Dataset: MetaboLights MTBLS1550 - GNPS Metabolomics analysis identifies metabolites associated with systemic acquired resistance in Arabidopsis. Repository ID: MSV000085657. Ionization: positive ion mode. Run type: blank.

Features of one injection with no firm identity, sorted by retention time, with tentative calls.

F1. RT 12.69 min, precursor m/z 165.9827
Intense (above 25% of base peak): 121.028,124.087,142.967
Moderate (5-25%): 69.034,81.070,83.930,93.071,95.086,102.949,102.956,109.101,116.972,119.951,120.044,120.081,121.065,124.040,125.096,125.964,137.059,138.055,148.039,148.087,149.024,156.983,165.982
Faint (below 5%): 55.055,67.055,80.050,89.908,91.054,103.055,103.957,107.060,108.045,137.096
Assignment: No confident match or formula.

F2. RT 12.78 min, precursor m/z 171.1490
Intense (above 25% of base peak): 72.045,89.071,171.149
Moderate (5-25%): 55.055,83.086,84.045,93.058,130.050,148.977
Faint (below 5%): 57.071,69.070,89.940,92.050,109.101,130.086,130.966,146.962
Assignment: Ion C9H19N2O+, likely [M+H]+ of C9H18N2O; structure open.
Structure candidates for C9H18N2O [M+H]+, most likely first: 3-Cyclohexyl-1,1-dimethylurea, CN(C)C(=O)NC1CCCCC1 0.27; other 0.73
Peaks: 171.149 = C9H19N2O+ (precursor); 92.050 = C6H6N+ loss of C3H13NO; 89.071 = C3H9N2O+ loss of C6H10; 84.045 = C4H6NO+ loss of C5H13N; 83.086 = C6H11+ loss of C3H8N2O; 72.045 = C3H6NO+ loss of C6H13N; 69.070 = C5H9+; 55.055 = C4H7+

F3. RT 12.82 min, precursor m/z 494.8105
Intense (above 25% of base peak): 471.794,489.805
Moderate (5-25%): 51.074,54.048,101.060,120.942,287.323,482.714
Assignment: Reads as inorganic or metal-containing ion.

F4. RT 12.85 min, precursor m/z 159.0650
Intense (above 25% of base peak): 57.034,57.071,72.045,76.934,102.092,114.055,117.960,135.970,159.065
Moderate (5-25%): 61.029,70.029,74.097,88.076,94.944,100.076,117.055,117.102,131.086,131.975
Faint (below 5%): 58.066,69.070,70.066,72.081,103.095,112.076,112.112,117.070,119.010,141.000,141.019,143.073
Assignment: Ion formula probably C7H11O4+. This spectrum alone may not be enough to confirm it.

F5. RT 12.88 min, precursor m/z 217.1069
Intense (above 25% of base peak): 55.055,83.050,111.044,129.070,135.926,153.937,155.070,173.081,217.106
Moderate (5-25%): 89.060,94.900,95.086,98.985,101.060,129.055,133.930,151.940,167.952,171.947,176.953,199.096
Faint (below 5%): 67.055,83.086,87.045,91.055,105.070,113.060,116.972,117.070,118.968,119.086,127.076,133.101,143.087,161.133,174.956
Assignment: Tentatively Lactone G (AA-DEG), O=C1CCCCC(=O)OCCOCCO1 (C10H16O5, [M+H]+).
Structure candidates for C10H16O5 [M+H]+, most likely first: Lactone G (AA-DEG), O=C1CCCCC(=O)OCCOCCO1 0.64; other 0.36
Peaks: 217.106 = C10H17O5+ (precursor); 199.096 = C10H15O4+ loss of H2O; 173.081 = C8H13O4+ loss of C2H4O; 155.070 = C8H11O3+ loss of C2H6O2; 129.055 = C6H9O3+ loss of C4H8O2; 127.076 = C7H11O2+ loss of C3H6O3; 119.086 = C9H11+ loss of CH6O5; 111.044 = C6H7O2+; 105.070 = C8H9+; 101.060 = C5H9O2+; 95.086 = C7H11+; 91.055 = C7H7+; 89.060 = C4H9O2+; 87.045 = C4H7O2+; 83.086 = C6H11+; 83.050 = C5H7O+; 67.055 = C5H7+; 55.055 = C4H7+

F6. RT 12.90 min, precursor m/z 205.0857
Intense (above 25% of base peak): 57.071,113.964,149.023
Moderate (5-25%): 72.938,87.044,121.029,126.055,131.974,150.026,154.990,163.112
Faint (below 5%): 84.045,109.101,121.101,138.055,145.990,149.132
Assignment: [M+H-H2O]+ of C12H14O4; probably Monobutyl phthalate, CCCCOC(=O)c1ccccc1C(=O)O or a near isomer. Likely class: Benzene and substituted derivatives.
Structure candidates for C12H14O4 [M+H-H2O]+, most likely first: Monobutyl phthalate, CCCCOC(=O)c1ccccc1C(=O)O 0.36; other 0.64
Peaks: 149.023 = C8H5O3+ loss of C4H8; 121.101 = C9H13+ loss of C3O3; 121.029 = C7H5O2+ loss of C5H8O; 87.044 = C4H7O2+; 57.071 = C4H9+

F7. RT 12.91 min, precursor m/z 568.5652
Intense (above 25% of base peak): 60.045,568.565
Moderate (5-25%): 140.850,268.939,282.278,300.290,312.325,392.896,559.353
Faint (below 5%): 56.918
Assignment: Ion formula probably C36H74NO3+.
Peaks: 568.565 = C36H74NO3+ (precursor); 300.290 = C18H38NO2+; 60.045 = C2H6NO+

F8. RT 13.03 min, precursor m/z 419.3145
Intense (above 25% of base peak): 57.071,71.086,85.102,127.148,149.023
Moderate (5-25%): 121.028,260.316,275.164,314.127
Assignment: Ion C26H43O4+, likely [M+H]+ of C26H42O4; structure open. Likely class: Benzene and substituted derivatives.
Structure candidates for C26H42O4 [M+H]+, most likely first: Diisononyl phthalate, CC(C)CCCCCCOC(=O)c1ccccc1C(=O)OCCCCCCC(C)C 0.30; Bis(3,5,5-trimethylhexyl) phthalate, CC(CCOC(=O)c1ccccc1C(=O)OCCC(C)CC(C)(C)C)CC(C)(C)C 0.05; bis(2,4-dimethylheptyl) benzene-1,2-dicarboxylate, CCCC(C)CC(C)COC(=O)c1ccccc1C(=O)OCC(C)CC(C)CCC 0.03; other 0.62
Peaks: 275.164 = C17H23O3+; 149.023 = C8H5O3+; 127.148 = C9H19+; 121.028 = C7H5O2+; 85.102 = C6H13+; 71.086 = C5H11+; 57.071 = C4H9+

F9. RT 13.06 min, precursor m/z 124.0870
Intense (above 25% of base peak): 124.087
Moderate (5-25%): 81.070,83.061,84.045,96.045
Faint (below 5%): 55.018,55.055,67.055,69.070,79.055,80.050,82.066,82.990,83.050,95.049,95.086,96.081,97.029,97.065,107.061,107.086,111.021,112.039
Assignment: Neutral losses: NH3 to 107.061. Small ions: 107.086 C8H11+, 107.061 C6H7N2+, 97.065 C6H9O+, 95.049 C6H7O+, 81.070 C6H9+, 80.050 C5H6N+, 79.055 C6H7+.

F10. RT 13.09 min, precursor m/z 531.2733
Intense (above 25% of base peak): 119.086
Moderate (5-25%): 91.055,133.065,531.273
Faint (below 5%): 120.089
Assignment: Small ions: 119.086 C9H11+, 91.055 C7H7+.

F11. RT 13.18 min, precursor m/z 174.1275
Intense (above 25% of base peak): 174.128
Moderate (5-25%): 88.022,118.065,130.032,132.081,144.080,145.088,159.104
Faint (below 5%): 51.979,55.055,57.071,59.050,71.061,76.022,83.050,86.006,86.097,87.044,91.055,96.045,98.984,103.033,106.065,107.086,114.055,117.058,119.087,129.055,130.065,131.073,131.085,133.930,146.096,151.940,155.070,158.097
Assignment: Ion C12H16N+, likely [M+H]+ of C12H15N; structure open.
Structure candidates for C12H15N [M+H]+, most likely first: 2,2,4-Trimethyl-1,2-dihydroquinoline, CC1=CC(C)(C)Nc2ccccc21 0.13; other 0.87
Peaks: 174.128 = C12H16N+ (precursor); 159.104 = C11H13N+•; 158.097 = C11H12N+ loss of CH4; 146.096 = C10H12N+ loss of C2H4; 145.088 = C10H11N+•; 144.080 = C10H10N+ loss of C2H6; 132.081 = C9H10N+ loss of C3H6; 131.085 = C10H11+ loss of C2H5N; 130.065 = C9H8N+ loss of C3H8; 119.087 = C9H11+ loss of C3H5N; 118.065 = C8H8N+ loss of C4H8; 106.065 = C7H8N+ loss of C5H8; 91.055 = C7H7+ loss of C5H9N; 86.097 = C5H12N+ loss of C7H4; 57.071 = C4H9+; 55.055 = C4H7+

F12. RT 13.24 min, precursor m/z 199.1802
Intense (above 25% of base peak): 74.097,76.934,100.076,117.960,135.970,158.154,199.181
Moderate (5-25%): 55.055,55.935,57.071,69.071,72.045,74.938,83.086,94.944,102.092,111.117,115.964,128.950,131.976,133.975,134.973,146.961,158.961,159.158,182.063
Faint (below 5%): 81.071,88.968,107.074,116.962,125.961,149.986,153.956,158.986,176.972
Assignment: Ion formula probably C11H23N2O+.
Peaks: 199.181 = C11H23N2O+ (precursor); 158.154 = C9H20NO+ loss of C2H3N; 111.117 = C8H15+ loss of C3H8N2O; 102.092 = C5H12NO+ loss of C6H11N; 100.076 = C5H10NO+ loss of C6H13N; 83.086 = C6H11+; 74.097 = C4H12N+; 72.045 = C3H6NO+; 69.071 = C5H9+; 57.071 = C4H9+; 55.055 = C4H7+

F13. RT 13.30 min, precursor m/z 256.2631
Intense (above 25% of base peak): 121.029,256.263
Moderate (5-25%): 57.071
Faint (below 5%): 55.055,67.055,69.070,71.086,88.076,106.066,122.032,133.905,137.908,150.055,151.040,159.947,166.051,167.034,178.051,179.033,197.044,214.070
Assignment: Ion C16H34NO+, likely [M+H]+ of C16H33NO; structure open.

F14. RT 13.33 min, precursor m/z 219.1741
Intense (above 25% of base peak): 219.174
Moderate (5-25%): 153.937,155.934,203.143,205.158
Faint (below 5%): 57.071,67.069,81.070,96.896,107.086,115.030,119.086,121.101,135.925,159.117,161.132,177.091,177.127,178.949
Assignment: Ion formula probably C15H23O+.
Peaks: 219.174 = C15H23O+ (precursor); 205.158 = C14H21O+ loss of CH2; 203.143 = C14H19O+ loss of CH4; 177.127 = C12H17O+ loss of C3H6; 161.132 = C12H17+ loss of C3H6O; 159.117 = C12H15+ loss of C3H8O; 121.101 = C9H13+ loss of C6H10O; 119.086 = C9H11+; 107.086 = C8H11+; 81.070 = C6H9+; 57.071 = C4H9+

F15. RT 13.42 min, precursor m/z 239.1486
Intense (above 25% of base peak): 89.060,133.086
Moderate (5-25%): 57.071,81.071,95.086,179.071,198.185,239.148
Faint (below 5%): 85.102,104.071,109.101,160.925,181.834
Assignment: [M+H]+ of C10H22O6; probably pentaethylene glycol, OCCOCCOCCOCCOCCO or a near isomer. Likely class: Organooxygen compounds.
Structure candidates for C10H22O6 [M+H]+, most likely first: pentaethylene glycol, OCCOCCOCCOCCOCCO 0.44; other 0.56
Peaks: 239.148 = C10H23O6+ (precursor); 133.086 = C6H13O3+; 109.101 = C8H13+; 95.086 = C7H11+; 89.060 = C4H9O2+; 81.071 = C6H9+; 57.071 = C4H9+
